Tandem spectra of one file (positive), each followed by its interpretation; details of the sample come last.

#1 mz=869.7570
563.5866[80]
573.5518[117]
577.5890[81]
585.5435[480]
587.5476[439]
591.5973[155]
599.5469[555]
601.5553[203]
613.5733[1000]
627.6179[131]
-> Best ion formula, uncertain: C56H101O6+. This scan alone may not settle the call. It comes off at 28.5 min.

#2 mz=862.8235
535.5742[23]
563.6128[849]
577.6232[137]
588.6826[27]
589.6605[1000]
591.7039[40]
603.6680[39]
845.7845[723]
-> Best ion formula, uncertain: C55H108NO5+. This scan alone may not settle the call. It comes off at 28.9 min.

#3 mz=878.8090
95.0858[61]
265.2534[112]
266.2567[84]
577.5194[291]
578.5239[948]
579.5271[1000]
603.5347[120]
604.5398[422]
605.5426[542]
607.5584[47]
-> Best ion formula, uncertain: C55H106NO6+. The selected precursor is its M+2 isotope peak. It comes off at 28.2 min.

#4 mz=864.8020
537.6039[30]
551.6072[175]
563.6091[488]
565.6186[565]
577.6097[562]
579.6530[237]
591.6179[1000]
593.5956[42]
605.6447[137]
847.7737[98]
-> Best ion formula, uncertain: C54H106NO6+. This scan alone may not settle the call. It comes off at 28.5 min.

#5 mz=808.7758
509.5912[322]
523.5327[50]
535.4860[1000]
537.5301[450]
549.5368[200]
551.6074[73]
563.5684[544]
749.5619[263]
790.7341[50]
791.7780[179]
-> Best ion formula, uncertain: C51H102NO5+. It comes off at 28.5 min.

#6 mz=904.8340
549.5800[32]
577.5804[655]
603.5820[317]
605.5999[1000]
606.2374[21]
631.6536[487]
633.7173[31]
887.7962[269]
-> Best ion formula, uncertain: C57H110NO6+. It comes off at 28.6 min.

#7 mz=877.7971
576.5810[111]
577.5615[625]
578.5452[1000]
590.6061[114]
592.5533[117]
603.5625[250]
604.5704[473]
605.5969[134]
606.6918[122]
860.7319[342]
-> Best ion formula, uncertain: C54H105N2O6+. This scan alone may not settle the call. It comes off at 28.1 min.

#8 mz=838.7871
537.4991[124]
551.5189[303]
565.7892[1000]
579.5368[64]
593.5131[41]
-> Best ion formula, uncertain: C52H104NO6+. Much of the strong signal is not assigned to this ion. It comes off at 28.4 min.

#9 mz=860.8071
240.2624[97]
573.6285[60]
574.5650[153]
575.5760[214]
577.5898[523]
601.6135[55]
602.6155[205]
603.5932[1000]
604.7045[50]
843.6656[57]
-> Best ion formula, uncertain: C55H106NO5+. It comes off at 28.8 min.

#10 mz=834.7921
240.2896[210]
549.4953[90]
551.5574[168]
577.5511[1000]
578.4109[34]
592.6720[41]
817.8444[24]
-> Best ion formula, uncertain: C53H104NO5+. This scan alone may not settle the call. It comes off at 28.8 min.

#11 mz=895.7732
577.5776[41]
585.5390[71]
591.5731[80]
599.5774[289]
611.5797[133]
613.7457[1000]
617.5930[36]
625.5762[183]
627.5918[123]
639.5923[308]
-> Composition C56H104NaO6+; not identified further. This scan alone may not settle the call. It comes off at 28.5 min.

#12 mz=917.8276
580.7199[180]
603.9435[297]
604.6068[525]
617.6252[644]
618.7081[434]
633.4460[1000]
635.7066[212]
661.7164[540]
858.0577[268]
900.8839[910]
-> Best ion formula, uncertain: C57H109N2O6+. This ion alone may not settle the call. It comes off at 28.3 min.

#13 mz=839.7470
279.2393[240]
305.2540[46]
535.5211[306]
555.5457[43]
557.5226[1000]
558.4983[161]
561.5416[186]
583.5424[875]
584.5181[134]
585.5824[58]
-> Best ion formula, uncertain: C53H100NaO5+. This ion alone may not settle the call. It comes off at 28.9 min.

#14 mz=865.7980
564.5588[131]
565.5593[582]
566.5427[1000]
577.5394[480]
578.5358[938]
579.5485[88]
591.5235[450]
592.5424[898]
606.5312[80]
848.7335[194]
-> Best ion formula, uncertain: C53H105N2O6+. This scan alone may not settle the call. It comes off at 28.3 min.

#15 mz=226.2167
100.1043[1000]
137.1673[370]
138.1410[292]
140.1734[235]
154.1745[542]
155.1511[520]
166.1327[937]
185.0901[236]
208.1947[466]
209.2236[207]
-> Best ion formula, uncertain: C14H28NO+. This scan alone may not settle the call. Much of the strong signal is not assigned to this ion. It comes off at 28.1 min.

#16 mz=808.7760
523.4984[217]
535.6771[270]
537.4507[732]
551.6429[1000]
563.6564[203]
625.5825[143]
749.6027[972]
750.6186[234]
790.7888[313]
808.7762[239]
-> Best ion formula, uncertain: C51H102NO5+. This scan alone may not settle the call. It comes off at 28.9 min.

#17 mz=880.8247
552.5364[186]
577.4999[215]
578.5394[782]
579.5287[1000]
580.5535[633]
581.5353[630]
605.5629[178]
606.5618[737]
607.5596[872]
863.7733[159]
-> Best ion formula, uncertain: C55H108NO6+. The selected precursor is its M+2 isotope peak. It comes off at 28.7 min.

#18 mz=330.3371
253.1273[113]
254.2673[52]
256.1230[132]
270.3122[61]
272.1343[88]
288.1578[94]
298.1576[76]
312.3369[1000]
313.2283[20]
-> Best ion formula, uncertain: C20H44NO2+. Much of the strong signal is not assigned to this ion. It comes off at 28.5 min.

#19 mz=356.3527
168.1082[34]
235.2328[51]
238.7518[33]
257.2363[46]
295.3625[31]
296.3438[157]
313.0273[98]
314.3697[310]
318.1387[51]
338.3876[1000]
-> Composition C22H46NO2+; not identified further. Much of the strong signal is not assigned to this ion. It comes off at 28.2 min.

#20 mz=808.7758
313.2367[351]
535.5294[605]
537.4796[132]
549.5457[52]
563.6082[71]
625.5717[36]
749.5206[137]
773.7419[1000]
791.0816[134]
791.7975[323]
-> Best ion formula, uncertain: C51H102NO5+. It comes off at 28.1 min.

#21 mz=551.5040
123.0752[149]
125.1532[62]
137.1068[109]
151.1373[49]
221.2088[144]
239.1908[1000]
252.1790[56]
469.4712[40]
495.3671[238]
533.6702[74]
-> Best ion formula, uncertain: C35H67O4+. This scan alone may not settle the call. It comes off at 28.9 min.

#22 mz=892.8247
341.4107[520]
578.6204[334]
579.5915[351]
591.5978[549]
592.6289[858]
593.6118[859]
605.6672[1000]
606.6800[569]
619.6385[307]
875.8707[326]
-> Best ion formula, uncertain: C56H108NO6+. The selected precursor is its M+2 isotope peak. It comes off at 28.5 min.

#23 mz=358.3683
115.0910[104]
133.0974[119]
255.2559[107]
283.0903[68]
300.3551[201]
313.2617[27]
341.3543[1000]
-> Best ion formula, uncertain: C22H48NO2+. Much of the strong signal is not assigned to this ion. It comes off at 28.9 min.

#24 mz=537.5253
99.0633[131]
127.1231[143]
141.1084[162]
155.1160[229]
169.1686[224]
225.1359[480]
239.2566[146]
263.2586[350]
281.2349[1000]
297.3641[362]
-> Fragments with one fitting formula: 127.1231 C7H15N2+. It comes off at 28.6 min.

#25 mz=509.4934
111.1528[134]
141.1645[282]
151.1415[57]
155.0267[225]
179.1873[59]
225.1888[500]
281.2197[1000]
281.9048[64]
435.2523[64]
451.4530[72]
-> Best ion formula, uncertain: C33H65O3+. This scan alone may not settle the call. Much of the strong signal is not assigned to this ion. It comes off at 28.6 min.

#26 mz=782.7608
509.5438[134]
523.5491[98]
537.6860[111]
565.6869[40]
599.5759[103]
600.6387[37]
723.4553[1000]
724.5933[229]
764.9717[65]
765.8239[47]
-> Best ion formula, uncertain: C49H100NO5+. This scan alone may not settle the call. Much of the strong signal is not assigned to this ion. It comes off at 28.6 min.

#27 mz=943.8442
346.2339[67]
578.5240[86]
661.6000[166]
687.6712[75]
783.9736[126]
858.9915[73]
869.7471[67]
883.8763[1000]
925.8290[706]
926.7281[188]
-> Best ion formula, uncertain: C59H111N2O6+. This ion alone may not settle the call. It comes off at 28.2 min.

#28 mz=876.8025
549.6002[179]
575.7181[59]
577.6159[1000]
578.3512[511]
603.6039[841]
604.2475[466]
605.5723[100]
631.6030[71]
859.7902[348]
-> Best ion formula, uncertain: C55H106NO6+. It comes off at 28.2 min.

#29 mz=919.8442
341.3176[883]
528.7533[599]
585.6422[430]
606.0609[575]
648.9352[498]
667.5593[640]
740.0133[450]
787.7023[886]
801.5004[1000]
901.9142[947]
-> Best ion formula, uncertain: C57H111N2O6+. This ion alone may not settle the call. It comes off at 28.7 min.

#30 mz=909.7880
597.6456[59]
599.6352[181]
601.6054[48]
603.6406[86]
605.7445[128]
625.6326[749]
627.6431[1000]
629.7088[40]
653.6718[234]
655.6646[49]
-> Composition C57H106NaO6+; not identified further. This scan alone may not settle the call. It comes off at 28.8 min.

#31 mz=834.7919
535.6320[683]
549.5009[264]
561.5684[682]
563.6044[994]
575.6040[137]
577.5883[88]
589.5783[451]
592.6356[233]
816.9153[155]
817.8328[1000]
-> Best ion formula, uncertain: C53H104NO5+. It comes off at 28.5 min.

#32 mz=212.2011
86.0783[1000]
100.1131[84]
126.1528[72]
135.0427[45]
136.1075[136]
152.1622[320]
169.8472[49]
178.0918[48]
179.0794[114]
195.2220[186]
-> Best ion formula, uncertain: C13H26NO+. Much of the strong signal is not assigned to this ion. It comes off at 28.1 min.

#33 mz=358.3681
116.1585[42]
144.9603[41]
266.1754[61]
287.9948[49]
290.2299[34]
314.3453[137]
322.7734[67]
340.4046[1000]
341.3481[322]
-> Composition C22H48NO2+; not identified further. This scan alone may not settle the call. It comes off at 28.3 min.

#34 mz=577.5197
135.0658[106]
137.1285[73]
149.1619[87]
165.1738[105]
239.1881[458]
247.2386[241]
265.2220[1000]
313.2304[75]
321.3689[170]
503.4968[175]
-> Best ion formula, uncertain: C37H69O4+. Much of the strong signal is not assigned to this ion. It comes off at 28.8 min.

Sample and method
Organism or sample type: Homo sapiens
Acquired on: LTQ Orbitrap Velos
Preparation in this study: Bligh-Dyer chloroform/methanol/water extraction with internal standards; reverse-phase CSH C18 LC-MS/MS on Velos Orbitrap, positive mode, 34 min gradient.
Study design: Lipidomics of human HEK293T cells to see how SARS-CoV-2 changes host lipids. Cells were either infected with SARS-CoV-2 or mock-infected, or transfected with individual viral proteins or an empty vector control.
This injection: time: 48 h; treatment: viral protein orf9b plasmid; material: cells; strain: HEK293T
Dataset: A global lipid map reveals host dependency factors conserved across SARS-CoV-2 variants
